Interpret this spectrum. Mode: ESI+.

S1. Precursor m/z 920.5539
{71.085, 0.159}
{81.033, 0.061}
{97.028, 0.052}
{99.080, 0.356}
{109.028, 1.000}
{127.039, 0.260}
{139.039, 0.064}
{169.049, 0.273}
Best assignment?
Likely formula C46H78O17 ([M+NH4]+, ion C46H82NO17+). Confidence 0.76. Retention 9.1 min.
Annotated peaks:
  169.049 = C8H9O4+
  139.039 = C7H7O3+
  127.039 = C6H7O3+
  109.028 = C6H5O2+
  99.080 = C6H11O+
  97.028 = C5H5O2+
  81.033 = C5H5O+
  71.085 = C5H11+

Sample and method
Species: Alternaria
Instrument: Q Exactive
Material: fungal culture extract
Extract: ethyl acetate
Method: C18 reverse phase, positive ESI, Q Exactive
Time: 3 weeks
Project: Chemical and Genetic Fungal Diversity
Tags: LCMS, ALTERNARIA
Accession: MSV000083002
